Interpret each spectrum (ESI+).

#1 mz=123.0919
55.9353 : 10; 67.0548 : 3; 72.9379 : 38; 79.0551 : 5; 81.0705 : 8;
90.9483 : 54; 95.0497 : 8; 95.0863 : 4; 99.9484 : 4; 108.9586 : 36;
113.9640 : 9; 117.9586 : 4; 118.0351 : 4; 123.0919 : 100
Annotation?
Ion formula probably C7H11N2+. The call may need more than this one scan. Much of the strong signal is not assigned to this ion. Retention 7.9 min.

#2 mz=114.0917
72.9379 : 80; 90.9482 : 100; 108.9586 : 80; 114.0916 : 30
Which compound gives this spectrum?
Ion formula probably C6H12NO+. Much of the strong signal is not assigned to this ion. Retention 8.0 min.

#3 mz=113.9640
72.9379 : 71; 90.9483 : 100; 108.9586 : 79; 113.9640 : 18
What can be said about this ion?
Probably not a sample metabolite as such: iron adduct ion, FeC2H4NO+. Retention 8.4 min.

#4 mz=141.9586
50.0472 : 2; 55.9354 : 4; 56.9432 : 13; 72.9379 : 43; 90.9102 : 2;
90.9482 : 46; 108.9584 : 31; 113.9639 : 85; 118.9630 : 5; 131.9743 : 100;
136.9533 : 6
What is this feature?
Likely inorganic or metal-containing ion. Retention 7.9 min.

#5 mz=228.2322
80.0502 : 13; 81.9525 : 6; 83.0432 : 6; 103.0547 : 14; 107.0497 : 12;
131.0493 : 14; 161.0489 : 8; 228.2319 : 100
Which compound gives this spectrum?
Ion formula probably C14H30NO+. A better scan would help confirm this. Retention 7.5 min.

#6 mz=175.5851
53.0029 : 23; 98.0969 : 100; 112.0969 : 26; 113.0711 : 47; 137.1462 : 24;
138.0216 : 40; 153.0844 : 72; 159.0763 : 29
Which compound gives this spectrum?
No annotation. Retention 7.7 min.

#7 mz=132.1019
72.9382 : 5; 75.8719 : 3; 76.8779 : 3; 86.0971 : 100 <C5H12N+ loss of CH2O2>; 89.0027 : 4;
89.0239 : 26; 89.9728 : 4; 90.9039 : 21; 90.9481 : 4; 98.9717 : 3;
99.0038 : 4; 121.9656 : 3; 122.0190 : 6; 126.9243 : 5
Best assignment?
[M+H]+ of C6H13NO2; a weak lead is Leucine, CC(C)CC(N)C(=O)O or something close to it. Likely class: Carboxylic acids and derivatives. Retention 8.5 min.
Chance of each structure for C6H13NO2 [M+H]+: Leucine, CC(C)CC(N)C(=O)O: 0.55; Isoleucine, CCC(C)C(N)C(=O)O: 0.10; none of these: 0.35

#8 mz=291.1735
60.9863 : 5; 84.0813 : 43 <C5H10N+>; 132.0842 : 100 <C6H14NS+>; 191.1140 : 6; 291.1729 : 18 <C13H27N2O3S+ (precursor)>
Identity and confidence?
Likely formula C13H26N2O3S ([M+H]+, ion C13H27N2O3S+). Likely class: Carboxylic acids and derivatives. A better scan would help confirm this. Retention 8.3 min.

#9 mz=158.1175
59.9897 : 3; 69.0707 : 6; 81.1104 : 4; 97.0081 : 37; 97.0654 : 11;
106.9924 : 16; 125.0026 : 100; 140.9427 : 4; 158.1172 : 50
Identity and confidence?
Ion formula probably C8H16NO2+. This ion alone may not settle the call. Much of the strong signal is not assigned to this ion. Retention 8.5 min.

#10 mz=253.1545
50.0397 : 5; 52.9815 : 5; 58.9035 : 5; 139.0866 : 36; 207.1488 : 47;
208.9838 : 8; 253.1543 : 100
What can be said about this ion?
Precursor loses CH2O2 to 207.1488. Fragments with one fitting formula: 139.0866 C7H11N2O+. Retention 8.3 min.

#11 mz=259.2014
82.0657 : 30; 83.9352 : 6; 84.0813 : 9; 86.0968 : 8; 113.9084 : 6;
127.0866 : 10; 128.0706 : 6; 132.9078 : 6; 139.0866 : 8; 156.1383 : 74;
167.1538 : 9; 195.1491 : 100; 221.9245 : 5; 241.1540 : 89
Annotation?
Fragments with one fitting formula: 156.1383 C9H18NO+, 128.0706 C6H10NO2+, 127.0866 C6H11N2O+, 86.0968 C5H12N+, 84.0813 C5H10N+, 82.0657 C5H8N+. Retention 8.2 min.

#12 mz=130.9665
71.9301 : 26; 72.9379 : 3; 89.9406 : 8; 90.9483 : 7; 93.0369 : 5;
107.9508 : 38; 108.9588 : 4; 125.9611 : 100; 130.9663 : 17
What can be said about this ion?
Likely inorganic or metal-containing ion. Retention 8.3 min.

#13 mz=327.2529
57.0708 : 100 <C4H9+>; 67.0550 : 9 <C5H7+>; 109.1016 : 13 <C8H13+>; 127.1120 : 37 <C8H15O+>; 236.1604 : 6;
247.0933 : 6; 266.2606 : 6; 287.0348 : 5; 327.2538 : 39 <C19H35O4+ (precursor)>
Which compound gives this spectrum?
Ion formula probably C19H35O4+. Retention 7.9 min.

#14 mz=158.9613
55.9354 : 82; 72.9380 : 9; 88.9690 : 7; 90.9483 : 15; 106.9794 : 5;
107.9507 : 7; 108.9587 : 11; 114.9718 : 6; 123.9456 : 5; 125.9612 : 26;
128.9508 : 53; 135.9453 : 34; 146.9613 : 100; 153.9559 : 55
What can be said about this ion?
Likely inorganic or metal-containing ion. Retention 8.4 min.

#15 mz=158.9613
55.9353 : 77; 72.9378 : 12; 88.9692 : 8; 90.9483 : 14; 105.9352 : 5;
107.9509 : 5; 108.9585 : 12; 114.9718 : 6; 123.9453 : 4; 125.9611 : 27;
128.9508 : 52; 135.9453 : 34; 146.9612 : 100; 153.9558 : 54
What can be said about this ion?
Likely inorganic or metal-containing ion. Retention 8.0 min.

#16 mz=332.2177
55.0552 : 6 <C4H7+>; 56.0504 : 5 <C3H6N+>; 72.0816 : 100 <C4H10N+>; 74.0608 : 41 <C3H8NO+>; 86.0970 : 16 <C5H12N+>;
100.1039 : 5; 128.1072 : 25 <C7H14NO+>; 132.1020 : 19 <C6H14NO2+>; 173.1286 : 36 <C8H17N2O2+>; 183.1119 : 9;
201.1232 : 41 <C9H17N2O3+>; 233.1490 : 42; 296.8102 : 7; 332.2181 : 11 <C15H30N3O5+ (precursor)>
Identity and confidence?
Likely formula C15H29N3O5 ([M+H]+, ion C15H30N3O5+). Likely class: Polypeptides. Retention 8.2 min.
Chance of each structure for C15H29N3O5 [M+H]+: Val-Thr-Leu, CC(C)CC(NC(=O)C(NC(=O)C(N)C(C)C)C(C)O)C(=O)O: 0.16; Val-Thr-Ile, CCC(C)C(NC(=O)C(NC(=O)C(N)C(C)C)C(C)O)C(=O)O: 0.06; none of these: 0.78

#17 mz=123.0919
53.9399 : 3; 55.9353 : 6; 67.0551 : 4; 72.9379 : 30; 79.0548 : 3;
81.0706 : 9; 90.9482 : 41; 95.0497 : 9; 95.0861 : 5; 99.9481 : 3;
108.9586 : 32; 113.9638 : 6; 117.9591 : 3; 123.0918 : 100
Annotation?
Ion formula probably C7H11N2+. Possibly formed in the source. Much of the strong signal is not assigned to this ion. Retention 8.4 min.

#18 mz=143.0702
55.0189 : 7 <C3H3O+ loss of C4H8O2>; 55.0552 : 60 <C4H7+ loss of C3H4O3>; 69.0707 : 100 <C5H9+ loss of C2H2O3>; 70.0332 : 6; 73.0657 : 16 <C4H9O+ loss of C3H2O2>;
79.0550 : 20 <C6H7+ loss of CH2O2 + H2O>; 81.0709 : 7 <C6H9+ loss of CH2O3>; 83.0863 : 47; 97.0653 : 18 <C6H9O+ loss of CH2O2>; 97.1017 : 65;
107.0854 : 10; 120.0238 : 24; 125.0962 : 27; 137.9709 : 7
Which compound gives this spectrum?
Likely formula C7H10O3 ([M+H]+, ion C7H11O3+). Retention 7.8 min.

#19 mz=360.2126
70.0659 : 38 <C4H8N+>; 72.0816 : 100 <C4H10N+>; 84.0453 : 9 <C4H6NO+>; 86.0970 : 18 <C5H12N+>; 102.0554 : 20 <C4H8NO2+>;
116.0710 : 10 <C5H10NO2+>; 132.1019 : 7 <C6H14NO2+>; 197.1284 : 16 <C10H17N2O2+>; 201.1228 : 36; 213.1226 : 10;
217.1327 : 9; 229.1187 : 37 <C10H17N2O4+>; 243.1342 : 18 <C11H19N2O4+>; 360.2133 : 12 <C16H30N3O6+ (precursor)>
What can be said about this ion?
[M+H]+ of C16H29N3O6; a weak lead is Val-Glu-Ile, CCC(C)C(NC(=O)C(CCC(=O)O)NC(=O)C(N)C(C)C)C(=O)O or something close to it. Retention 8.1 min.
Chance of each structure for C16H29N3O6 [M+H]+: Val-Glu-Ile, CCC(C)C(NC(=O)C(CCC(=O)O)NC(=O)C(N)C(C)C)C(=O)O: 0.07; Val-Glu-Leu, CC(C)CC(NC(=O)C(CCC(=O)O)NC(=O)C(N)C(C)C)C(=O)O: 0.06; none of these: 0.87

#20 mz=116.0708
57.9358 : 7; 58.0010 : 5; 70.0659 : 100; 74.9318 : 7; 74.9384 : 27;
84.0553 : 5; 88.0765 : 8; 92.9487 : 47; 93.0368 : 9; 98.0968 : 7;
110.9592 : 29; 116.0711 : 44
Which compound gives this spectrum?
C5H9NO2, seen as [M+H]+; assigned to Proline, O=C(O)C1CCCN1. Retention 8.1 min.

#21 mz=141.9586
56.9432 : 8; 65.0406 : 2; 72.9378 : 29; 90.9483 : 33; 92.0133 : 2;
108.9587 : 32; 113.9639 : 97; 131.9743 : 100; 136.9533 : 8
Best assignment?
Likely inorganic or metal-containing ion. Retention 8.3 min.

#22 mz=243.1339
50.9410 : 5; 84.0450 : 35 <C4H6NO+>; 86.0971 : 100 <C5H12N+>; 96.0027 : 5; 113.0715 : 6 <C5H9N2O+>;
115.0221 : 5; 159.9143 : 5; 196.1269 : 7; 197.1284 : 74 <C10H17N2O2+ loss of CH2O2>; 225.1233 : 59 <C11H17N2O3+ loss of H2O>;
243.1328 : 9 <C11H19N2O4+ (precursor)>
What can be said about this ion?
Likely formula C11H18N2O4 ([M+H]+, ion C11H19N2O4+). Likely class: Carboxylic acids and derivatives. Retention 7.5 min.
Chance of each structure for C11H18N2O4 [M+H]+: 3-(5-butan-2-yl-3,6-dioxopiperazin-2-yl)propanoic acid, CCC(C)C1NC(=O)C(CCC(=O)O)NC1=O: 0.04; PyroglutamylIsoleucine, CCC(C)C(NC(=O)C1CCC(=O)N1)C(=O)O: 0.04; Pyroglutamylleucine, CC(C)CC(NC(=O)C1CCC(=O)N1)C(=O)O: 0.04; none of these: 0.88

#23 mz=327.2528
53.9161 : 6; 57.0709 : 100 <C4H9+>; 67.0552 : 7 <C5H7+>; 85.1034 : 6; 100.0532 : 6;
101.9324 : 5; 109.1014 : 9 <C8H13+>; 127.1118 : 27 <C8H15O+>; 136.8205 : 7; 146.9760 : 6;
148.1755 : 6; 188.1116 : 6; 327.2515 : 42 <C19H35O4+ (precursor)>
What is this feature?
The ion is C19H35O4+. A better scan would help confirm this. Retention 7.6 min.

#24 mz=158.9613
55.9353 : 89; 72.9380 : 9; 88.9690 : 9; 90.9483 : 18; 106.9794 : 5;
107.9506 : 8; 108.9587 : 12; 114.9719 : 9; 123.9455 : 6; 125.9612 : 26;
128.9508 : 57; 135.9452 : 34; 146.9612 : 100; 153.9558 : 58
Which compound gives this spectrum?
Likely inorganic or metal-containing ion. Retention 7.6 min.

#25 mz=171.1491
55.0553 : 8 <C4H7+>; 64.9424 : 6; 69.0707 : 18 <C5H9+>; 72.0452 : 44 <C3H6NO+ loss of C6H13N>; 83.0861 : 20 <C6H11+ loss of C3H8N2O>;
89.0715 : 67 <C3H9N2O+ loss of C6H10>; 92.0118 : 7; 93.0704 : 7 <C7H9+ loss of C2H10N2O>; 107.0859 : 8 <C8H11+ loss of CH8N2O>; 135.1161 : 9;
171.1491 : 100 <C9H19N2O+ (precursor)>
Annotation?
Tentatively 3-Cyclohexyl-1,1-dimethylurea, CN(C)C(=O)NC1CCCCC1 (C9H18N2O, [M+H]+). Retention 8.0 min.
Chance of each structure for C9H18N2O [M+H]+: 3-Cyclohexyl-1,1-dimethylurea, CN(C)C(=O)NC1CCCCC1: 0.60; none of these: 0.40

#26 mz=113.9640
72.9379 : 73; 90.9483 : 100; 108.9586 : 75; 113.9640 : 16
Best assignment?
Probably not a sample metabolite as such: iron adduct ion, FeC2H4NO+. Retention 7.6 min.

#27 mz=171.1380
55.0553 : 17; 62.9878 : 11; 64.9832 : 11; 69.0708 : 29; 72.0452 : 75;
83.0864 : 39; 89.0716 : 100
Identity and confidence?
The ion is C10H19O2+. A better scan would help confirm this. Retention 8.3 min.

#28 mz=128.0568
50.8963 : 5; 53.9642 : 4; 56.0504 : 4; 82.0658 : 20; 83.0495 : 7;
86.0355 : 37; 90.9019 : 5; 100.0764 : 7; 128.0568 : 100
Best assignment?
[M+H]+ of C3H5N5O, probably Ammeline, Nc1nc(N)nc(O)n1. Retention 8.0 min.

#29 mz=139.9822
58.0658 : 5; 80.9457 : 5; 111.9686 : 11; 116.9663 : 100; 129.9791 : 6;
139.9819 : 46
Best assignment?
Likely inorganic or metal-containing ion. Retention 8.3 min.

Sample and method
Mass spectrometer: Q Exactive
Sample: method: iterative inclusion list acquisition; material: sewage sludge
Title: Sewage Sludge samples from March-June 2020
